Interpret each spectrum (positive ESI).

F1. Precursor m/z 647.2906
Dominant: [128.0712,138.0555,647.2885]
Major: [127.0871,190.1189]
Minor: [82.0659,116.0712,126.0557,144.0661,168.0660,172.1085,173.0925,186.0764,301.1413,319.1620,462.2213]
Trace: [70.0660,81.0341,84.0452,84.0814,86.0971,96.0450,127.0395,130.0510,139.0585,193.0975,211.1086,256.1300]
Likely (NAM)-Aem(NH2), CC(=O)NC1C(O)OC(CO)C(O)C1OC(C)C(=O)NC(C)C(=O)NC(CCC(=O)NC(CCCC(N)C(N)=O)C(=O)O)C(=O)O or a close isomer (C26H44N6O14, [M+H-H2O]+). Class: Saccharolipids. Retention time: 117 s.
Assigned peaks: 647.2885 precursor; 319.1620 C12H23N4O6+; 301.1413 C13H21N2O6+; 256.1300 C11H18N3O4+; 211.1086 C10H15N2O3+; 193.0975 C10H13N2O2+; 190.1189 C7H16N3O3+; 186.0764 C8H12NO4+; 173.0925 C7H13N2O3+; 172.1085 C7H14N3O2+; 168.0660 C8H10NO3+; 144.0661 C6H10NO3+; 138.0555 C7H8NO2+; 130.0510 C5H8NO3+; 128.0712 C6H10NO2+; 127.0871 C6H11N2O+; 127.0395 C6H7O3+; 126.0557 C6H8NO2+; 116.0712 C5H10NO2+; 96.0450 C5H6NO+; 86.0971 C5H12N+; 84.0814 C5H10N+; 84.0452 C4H6NO+; 82.0659 C5H8N+; 81.0341 C5H5O+; 70.0660 C4H8N+
Structure candidates for C26H44N6O14 [M+H-H2O]+, most likely first: (NAM)-Aem(NH2), CC(=O)NC1C(O)OC(CO)C(O)C1OC(C)C(=O)NC(C)C(=O)NC(CCC(=O)NC(CCCC(N)C(N)=O)C(=O)O)C(=O)O (42%); CC(NC(=O)C(C)OC1C(O)C(CO)OC(O)C1CC(N)=O)C(=O)NC(CCC(=O)NC(CCCC(N)C(N)=O)C(=O)O)C(=O)O (5%); CC(=O)NC(C=O)C(OC(C)C(=O)NC(C)C(=O)NC(CCC(=O)NC(CCCC(N)C(N)=O)C(=O)O)C(=O)O)C(O)C(O)CO (4%); other (49%)

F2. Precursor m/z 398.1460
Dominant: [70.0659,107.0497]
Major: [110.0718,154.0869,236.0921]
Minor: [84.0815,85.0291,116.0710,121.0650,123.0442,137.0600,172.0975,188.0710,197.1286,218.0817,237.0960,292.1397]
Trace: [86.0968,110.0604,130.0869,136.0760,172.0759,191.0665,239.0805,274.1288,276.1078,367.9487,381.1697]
Fragments with one fitting formula: 172.0975 C8H14NO3+, 154.0869 C8H12NO2+, 136.0760 C8H10NO+, 130.0869 C6H12NO2+, 123.0442 C7H7O2+, 121.0650 C8H9O+, 116.0710 C5H10NO2+, 110.0718 C5H8N3+, 110.0604 C6H8NO+, 107.0497 C7H7O+, 86.0968 C5H12N+, 85.0291 C4H5O2+, 84.0815 C5H10N+, 70.0659 C4H8N+. No confident formula. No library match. Retention time: 118 s.

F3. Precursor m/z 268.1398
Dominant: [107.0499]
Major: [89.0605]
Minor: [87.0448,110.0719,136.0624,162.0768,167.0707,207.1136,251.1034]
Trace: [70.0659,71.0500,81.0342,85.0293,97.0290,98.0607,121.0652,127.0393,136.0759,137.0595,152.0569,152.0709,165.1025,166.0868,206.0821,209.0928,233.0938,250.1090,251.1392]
Candidate ion formulas, none certain: C10H22NO7+ 0.57. Assuming C10H22NO7+: main product ions: 167.0707 C9H11O3+, 166.0868 C9H12NO2+, 162.0768 C6H12NO4+, 152.0709 C8H10NO2+, 152.0569 C4H10NO5+, 137.0595 C8H9O2+, 107.0499 C7H7O+, 89.0605 C4H9O2+, 87.0448 C4H7O2+, 85.0293 C4H5O2+, 81.0342 C5H5O+, 71.0500 C4H7O+. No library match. Retention time: 118 s.

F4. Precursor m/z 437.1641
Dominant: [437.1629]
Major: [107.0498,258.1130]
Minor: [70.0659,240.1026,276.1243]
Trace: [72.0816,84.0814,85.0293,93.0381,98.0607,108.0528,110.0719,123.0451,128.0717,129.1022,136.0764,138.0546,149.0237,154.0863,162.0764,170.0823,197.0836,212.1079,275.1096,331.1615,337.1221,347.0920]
Fragments with one fitting formula: 170.0823 C8H12NO3+, 149.0237 C8H5O3+, 136.0764 C8H10NO+, 128.0717 C6H10NO2+, 110.0719 C5H8N3+, 107.0498 C7H7O+, 98.0607 C5H8NO+, 85.0293 C4H5O2+, 84.0814 C5H10N+, 72.0816 C4H10N+, 70.0659 C4H8N+. No confident formula. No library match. Retention time: 118 s.

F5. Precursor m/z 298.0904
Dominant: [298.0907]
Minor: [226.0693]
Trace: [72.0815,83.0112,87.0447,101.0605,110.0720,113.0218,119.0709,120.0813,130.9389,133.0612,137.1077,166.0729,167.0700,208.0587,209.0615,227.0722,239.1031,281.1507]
Ion C11H17NNaO7+, likely [M+Na]+ of C11H17NO7; structure open. Retention time: 119 s.
Assigned peaks: 298.0907 precursor; 226.0693 C8H13NNaO5+; 208.0587 C8H11NNaO4+; 120.0813 C8H10N+; 119.0709 C5H11O3+; 113.0218 C3H6NaO3+; 101.0605 C5H9O2+; 87.0447 C4H7O2+; 83.0112 C2H4NaO2+; 72.0815 C4H10N+
Structure candidates for C11H17NO7 [M+Na]+, most likely first: CC(O)=NC1C2OCC(O2)C(O)C1OC(C)C(=O)O (32%); CC(=O)NC1C2COC(O2)C(O)C1OC(C)C(=O)O (7%); C=CC(=O)N(C(C)=O)C1C(O)OC(CO)C(O)C1O (3%); other (58%)

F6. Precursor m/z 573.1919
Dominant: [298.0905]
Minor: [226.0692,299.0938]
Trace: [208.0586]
Ion C22H34N2NaO14+, likely [2M+Na]+ of C11H17NO7; structure open. This ion alone may not settle the call. Retention time: 120 s.
Assigned peaks: 298.0905 C11H17NNaO7+; 226.0692 C8H13NNaO5+; 208.0586 C8H11NNaO4+

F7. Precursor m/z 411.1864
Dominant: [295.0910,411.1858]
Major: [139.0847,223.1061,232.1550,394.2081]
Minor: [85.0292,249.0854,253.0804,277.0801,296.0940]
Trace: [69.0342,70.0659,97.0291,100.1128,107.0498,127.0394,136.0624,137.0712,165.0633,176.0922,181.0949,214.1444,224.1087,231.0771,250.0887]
Ion C16H28N4NaO7+, likely [M+Na]+ of C16H28N4O7; structure open. Retention time: 120 s.
Assigned peaks: 411.1858 precursor; 295.0910 C11H16N2NaO6+; 253.0804 C9H14N2NaO5+; 249.0854 C10H14N2NaO4+; 232.1550 C11H22NO4+; 223.1061 C9H16N2NaO3+; 214.1444 C11H20NO3+; 176.0922 C7H14NO4+; 139.0847 C5H12N2NaO+; 137.0712 C7H9N2O+; 127.0394 C6H7O3+; 107.0498 C7H7O+; 85.0292 C4H5O2+; 70.0659 C4H8N+; 69.0342 C4H5O+
Structure candidates for C16H28N4O7 [M+Na]+, most likely first: CC(=O)NCCCNC(=O)CC(O)(CC(=O)NCCCNC(C)=O)C(=O)O (in silico) (13%); O=CNCCCCNC(=O)CC(O)(CC(=O)NCCCCNC=O)C(=O)O (in silico) (3%); other (84%)

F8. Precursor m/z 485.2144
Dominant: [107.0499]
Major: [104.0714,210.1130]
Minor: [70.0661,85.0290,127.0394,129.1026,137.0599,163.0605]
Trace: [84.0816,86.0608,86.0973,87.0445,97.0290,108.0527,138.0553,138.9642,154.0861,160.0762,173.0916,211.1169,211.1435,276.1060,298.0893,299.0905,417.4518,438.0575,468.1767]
Fragments with one fitting formula: 138.0553 C7H8NO2+, 129.1026 C6H13N2O+, 127.0394 C6H7O3+, 107.0499 C7H7O+, 104.0714 C4H10NO2+, 87.0445 C4H7O2+, 85.0290 C4H5O2+, 84.0816 C5H10N+. Candidate ion formulas, none certain: C22H33N2O10+ 0.18. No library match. Retention time: 121 s.

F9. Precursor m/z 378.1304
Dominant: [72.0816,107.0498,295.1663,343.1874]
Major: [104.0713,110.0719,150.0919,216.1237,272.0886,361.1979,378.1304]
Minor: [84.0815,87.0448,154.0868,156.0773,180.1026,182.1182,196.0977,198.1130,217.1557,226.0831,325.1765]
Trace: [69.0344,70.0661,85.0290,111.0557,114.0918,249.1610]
Fragments with one fitting formula: 156.0773 C6H10N3O2+, 154.0868 C8H12NO2+, 150.0919 C9H12NO+, 114.0918 C6H12NO+, 111.0557 C5H7N2O+, 110.0719 C5H8N3+, 107.0498 C7H7O+, 104.0713 C4H10NO2+, 87.0448 C4H7O2+, 85.0290 C4H5O2+, 84.0815 C5H10N+. No confident formula. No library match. Retention time: 121 s.

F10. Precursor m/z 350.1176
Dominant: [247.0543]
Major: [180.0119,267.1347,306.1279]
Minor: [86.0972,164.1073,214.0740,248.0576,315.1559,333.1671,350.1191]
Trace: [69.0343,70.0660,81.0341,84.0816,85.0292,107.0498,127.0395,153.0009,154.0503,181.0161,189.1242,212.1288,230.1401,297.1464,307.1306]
Ion formula probably C16H20N3O4S+. Retention time: 121 s.
Assigned peaks: 350.1191 precursor; 306.1279 C15H20N3O2S+; 247.0543 C12H11N2O2S+; 214.0740 C12H10N2O2+•; 180.0119 C8H6NO2S+; 164.1073 C10H14NO+; 154.0503 C7H8NO3+; 153.0009 C7H5O2S+; 107.0498 C7H7O+; 86.0972 C5H12N+; 85.0292 C4H5O2+; 84.0816 C5H10N+; 70.0660 C4H8N+

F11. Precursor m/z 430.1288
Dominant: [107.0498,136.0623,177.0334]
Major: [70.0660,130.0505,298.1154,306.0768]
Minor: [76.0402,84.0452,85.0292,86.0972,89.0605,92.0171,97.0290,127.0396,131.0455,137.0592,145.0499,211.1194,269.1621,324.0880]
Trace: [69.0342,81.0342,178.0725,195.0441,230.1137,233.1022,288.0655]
Ion formula probably C17H24N3O8S+. Retention time: 122 s.
Assigned peaks: 324.0880 C10H18N3O7S+; 306.0768 C10H16N3O6S+; 288.0655 C10H14N3O5S+; 211.1194 C8H19O6+; 178.0725 C6H12NO5+; 145.0499 C6H9O4+; 137.0592 C6H7N3O+•; 131.0455 C4H7N2O3+; 130.0505 C5H8NO3+; 127.0396 C6H7O3+; 107.0498 C7H7O+; 97.0290 C5H5O2+; 92.0171 C2H6NOS+; 89.0605 C4H9O2+; 86.0972 C5H12N+; 85.0292 C4H5O2+; 84.0452 C4H6NO+; 81.0342 C5H5O+; 76.0402 C2H6NO2+; 70.0660 C4H8N+; 69.0342 C4H5O+

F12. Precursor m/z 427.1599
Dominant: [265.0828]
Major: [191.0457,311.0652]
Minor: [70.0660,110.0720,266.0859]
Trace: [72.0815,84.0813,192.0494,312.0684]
Ion formula probably C16H28KN4O7+. This ion alone may not settle the call. Retention time: 122 s.
Assigned peaks: 311.0652 C11H16KN2O6+; 265.0828 C10H16KN3O3+•; 191.0457 C9H7N2O3+; 110.0720 C5H8N3+; 84.0813 C5H10N+; 72.0815 C4H10N+; 70.0660 C4H8N+

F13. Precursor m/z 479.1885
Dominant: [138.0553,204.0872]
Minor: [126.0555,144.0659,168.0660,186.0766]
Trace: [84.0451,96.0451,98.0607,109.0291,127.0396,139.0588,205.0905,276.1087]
Likely (NAG)(NAM)-None, CC(=O)NC1C(OC2C(CO)OC(O)C(NC(C)=O)C2OC(C)C(=O)O)OC(CO)C(O)C1O or a close isomer (C19H32N2O13, [M+H-H2O]+). Retention time: 122 s.
Assigned peaks: 276.1087 C11H18NO7+; 204.0872 C8H14NO5+; 186.0766 C8H12NO4+; 168.0660 C8H10NO3+; 144.0659 C6H10NO3+; 138.0553 C7H8NO2+; 126.0555 C6H8NO2+; 98.0607 C5H8NO+; 96.0451 C5H6NO+; 84.0451 C4H6NO+
Structure candidates, most likely first: (NAG)(NAM)-None, CC(=O)NC1C(OC2C(CO)OC(O)C(NC(C)=O)C2OC(C)C(=O)O)OC(CO)C(O)C1O as [M+H-H2O]+ (24%); (NAG)(anNAM)-None, CC(=O)NC1C(OC2C3COC(O3)C(NC(C)=O)C2OC(C)C(=O)O)OC(CO)C(O)C1O as [M+H]+ (7%); beta-MurNAc-(1->4)-GlcpNAc, CC(=O)NC1C(O)OC(CO)C(OC2OC(CO)C(O)C(OC(C)C(=O)O)C2NC(C)=O)C1O as [M+H-H2O]+ (7%); CC(=O)NC1C(OC(=O)C(C)OC2C(O)C(CO)OC(O)C2NC(C)=O)OC(CO)C(O)C1O as [M+H-H2O]+ (3%); other (59%)

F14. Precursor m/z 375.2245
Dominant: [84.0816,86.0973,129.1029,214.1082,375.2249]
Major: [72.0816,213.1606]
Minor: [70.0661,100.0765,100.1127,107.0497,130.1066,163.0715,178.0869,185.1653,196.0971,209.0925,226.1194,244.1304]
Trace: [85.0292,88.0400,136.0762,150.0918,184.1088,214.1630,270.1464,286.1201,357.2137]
Ion formula probably C16H31N4O6+. This spectrum alone may not be enough to confirm it. Retention time: 123 s.
Assigned peaks: 375.2249 precursor; 270.1464 C12H20N3O4+; 244.1304 C10H18N3O4+; 226.1194 C10H16N3O3+; 214.1082 C10H16NO4+; 213.1606 C11H21N2O2+; 196.0971 C10H14NO3+; 185.1653 C10H21N2O+; 184.1088 C8H14N3O2+; 178.0869 C10H12NO2+; 163.0715 C5H11N2O4+; 150.0918 C9H12NO+; 136.0762 C8H10NO+; 129.1029 C6H13N2O+; 107.0497 C7H7O+; 100.1127 C6H14N+; 100.0765 C5H10NO+; 88.0400 C3H6NO2+; 86.0973 C5H12N+; 85.0292 C4H5O2+; 84.0816 C5H10N+; 72.0816 C4H10N+; 70.0661 C4H8N+

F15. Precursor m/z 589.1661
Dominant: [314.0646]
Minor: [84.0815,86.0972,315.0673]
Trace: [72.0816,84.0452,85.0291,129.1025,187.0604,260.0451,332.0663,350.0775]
Ion formula probably C22H34KN2O14+. This ion alone may not settle the call. Retention time: 123 s.
Assigned peaks: 314.0646 C11H17KNO7+; 129.1025 C6H13N2O+; 86.0972 C5H12N+; 84.0815 C5H10N+

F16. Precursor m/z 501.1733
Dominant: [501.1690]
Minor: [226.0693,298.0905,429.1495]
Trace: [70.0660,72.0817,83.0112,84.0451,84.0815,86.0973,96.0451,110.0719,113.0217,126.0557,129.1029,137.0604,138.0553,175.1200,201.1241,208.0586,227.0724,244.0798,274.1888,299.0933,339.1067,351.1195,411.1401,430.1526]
Fragments with one fitting formula: 138.0553 C7H8NO2+, 129.1029 C6H13N2O+, 126.0557 C6H8NO2+, 86.0973 C5H12N+, 84.0815 C5H10N+, 84.0451 C4H6NO+. No confident formula. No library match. Retention time: 123 s.

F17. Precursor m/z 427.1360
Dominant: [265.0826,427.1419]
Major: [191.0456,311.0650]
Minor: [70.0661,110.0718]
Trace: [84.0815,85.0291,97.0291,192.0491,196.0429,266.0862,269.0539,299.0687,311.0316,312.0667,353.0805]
Precursor loses C6H10O5 to 265.0826. Fragments with one fitting formula: 110.0718 C5H8N3+, 97.0291 C5H5O2+, 84.0815 C5H10N+. No confident formula. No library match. Retention time: 123 s.

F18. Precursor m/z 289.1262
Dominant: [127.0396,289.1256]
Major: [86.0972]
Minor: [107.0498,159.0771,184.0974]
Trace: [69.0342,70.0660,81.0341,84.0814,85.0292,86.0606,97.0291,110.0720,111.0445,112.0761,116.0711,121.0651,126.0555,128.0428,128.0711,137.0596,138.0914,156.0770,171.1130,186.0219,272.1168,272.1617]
Fragments with one fitting formula: 159.0771 C6H11N2O3+, 126.0555 C6H8NO2+, 121.0651 C8H9O+, 116.0711 C5H10NO2+, 111.0445 C6H7O2+, 110.0720 C5H8N3+, 107.0498 C7H7O+, 86.0972 C5H12N+, 86.0606 C4H8NO+, 85.0292 C4H5O2+, 84.0814 C5H10N+, 81.0341 C5H5O+, 70.0660 C4H8N+. No confident formula. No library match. Retention time: 123 s.

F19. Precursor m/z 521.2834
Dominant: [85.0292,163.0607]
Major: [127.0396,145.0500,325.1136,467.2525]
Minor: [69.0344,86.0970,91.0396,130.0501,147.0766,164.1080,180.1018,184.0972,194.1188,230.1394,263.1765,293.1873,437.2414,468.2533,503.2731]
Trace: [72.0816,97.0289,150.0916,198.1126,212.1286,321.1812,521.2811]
Ion formula probably C22H41N4O10+. Retention time: 124 s.
Assigned peaks: 521.2811 precursor; 503.2731 C22H39N4O9+; 467.2525 C22H35N4O7+; 293.1873 C16H25N2O3+; 263.1765 C15H23N2O2+; 230.1394 C11H20NO4+; 212.1286 C11H18NO3+; 198.1126 C10H16NO3+; 194.1188 C11H16NO2+; 184.0972 C9H14NO3+; 180.1018 C8H12N4O+•; 164.1080 C10H14NO+; 163.0607 C6H11O5+; 150.0916 C9H12NO+; 147.0766 C5H11N2O3+; 145.0500 C6H9O4+; 130.0501 C5H8NO3+; 127.0396 C6H7O3+; 97.0289 C5H5O2+; 91.0396 C3H7O3+; 86.0970 C5H12N+; 85.0292 C4H5O2+; 72.0816 C4H10N+; 69.0344 C4H5O+

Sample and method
Organism: Cyrtopodium glutiniferum
Instrument: Q Exactive Plus
Preparation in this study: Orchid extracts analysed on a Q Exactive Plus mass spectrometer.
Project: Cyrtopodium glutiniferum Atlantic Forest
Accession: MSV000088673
